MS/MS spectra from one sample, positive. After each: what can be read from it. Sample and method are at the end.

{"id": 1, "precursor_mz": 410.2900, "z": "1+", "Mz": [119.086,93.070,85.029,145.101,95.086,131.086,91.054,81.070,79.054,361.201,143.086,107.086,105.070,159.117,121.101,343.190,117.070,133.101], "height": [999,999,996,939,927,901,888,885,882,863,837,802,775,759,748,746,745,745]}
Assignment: Ion formula probably C23H40NO5+. RT 9.8 min.

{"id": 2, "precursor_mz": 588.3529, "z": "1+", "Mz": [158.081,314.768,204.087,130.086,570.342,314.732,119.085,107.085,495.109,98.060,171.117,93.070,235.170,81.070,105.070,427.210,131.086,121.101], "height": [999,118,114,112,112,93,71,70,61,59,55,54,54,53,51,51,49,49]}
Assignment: Losses from the precursor: H2O to 570.342. Fragments with one fitting formula: 158.081 C7H12NO3+, 130.086 C6H12NO2+, 119.085 C9H11+. Candidate ion formulas, none certain: C33H50NO8+ 0.89. The first would be C33H49NO8 as [M+H]+. RT 10.7 min.

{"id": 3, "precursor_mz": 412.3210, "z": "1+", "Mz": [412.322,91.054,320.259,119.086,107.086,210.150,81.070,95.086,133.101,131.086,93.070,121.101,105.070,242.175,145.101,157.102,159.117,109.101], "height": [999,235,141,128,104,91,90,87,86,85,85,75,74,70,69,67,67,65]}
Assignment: Ion formula probably C27H42NO2+. RT 9.8 min.

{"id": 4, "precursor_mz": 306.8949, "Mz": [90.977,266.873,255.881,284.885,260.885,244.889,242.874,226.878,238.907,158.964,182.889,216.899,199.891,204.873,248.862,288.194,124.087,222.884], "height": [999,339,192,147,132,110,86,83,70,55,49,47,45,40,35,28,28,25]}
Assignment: Reads as inorganic or metal-containing ion. RT 13.0 min.

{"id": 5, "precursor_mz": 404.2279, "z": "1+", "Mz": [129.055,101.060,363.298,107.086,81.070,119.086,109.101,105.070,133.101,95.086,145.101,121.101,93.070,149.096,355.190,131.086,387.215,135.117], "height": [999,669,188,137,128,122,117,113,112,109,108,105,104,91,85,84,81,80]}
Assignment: Fragments with one fitting formula: 129.055 C6H9O3+, 107.086 C8H11+, 101.060 C5H9O2+. Candidate ion formulas, none certain: C19H34NO8+ 0.67. The first would be C19H30O8 as [M+NH4]+. RT 10.4 min.

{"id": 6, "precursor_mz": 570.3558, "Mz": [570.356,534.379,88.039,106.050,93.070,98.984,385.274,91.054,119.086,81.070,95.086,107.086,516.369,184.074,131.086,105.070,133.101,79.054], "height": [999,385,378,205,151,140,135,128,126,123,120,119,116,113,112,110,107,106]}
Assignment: Composition C30H53NO7P+; not identified further. Likely class: Glycerophospholipids. RT 10.0 min.

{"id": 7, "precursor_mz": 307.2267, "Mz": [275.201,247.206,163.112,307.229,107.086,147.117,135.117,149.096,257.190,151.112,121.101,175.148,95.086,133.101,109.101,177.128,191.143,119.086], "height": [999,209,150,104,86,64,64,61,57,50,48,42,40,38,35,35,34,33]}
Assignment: Losses from the precursor: CH4O to 275.201, C2H4O2 to 247.206. Ion C19H31O3+, likely [M+H]+ of C19H30O3; structure open. This scan alone may not settle the call. RT 10.6 min.

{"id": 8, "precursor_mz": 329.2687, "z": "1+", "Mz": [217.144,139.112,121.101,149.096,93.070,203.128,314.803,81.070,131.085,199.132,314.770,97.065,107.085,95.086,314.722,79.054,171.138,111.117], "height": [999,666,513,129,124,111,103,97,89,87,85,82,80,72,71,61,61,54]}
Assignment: [M+H]+ of C19H36O4; a weak lead is 10-O-hexyl 1-O-propyl decanedioate, CCCCCCOC(=O)CCCCCCCCC(=O)OCCC or something close to it. Likely class: Fatty Acyls. RT 11.1 min.

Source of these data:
Source given for the study: Ocean Environmental Samples
MS platform: Q Exactive
Method: Q Exactive
Data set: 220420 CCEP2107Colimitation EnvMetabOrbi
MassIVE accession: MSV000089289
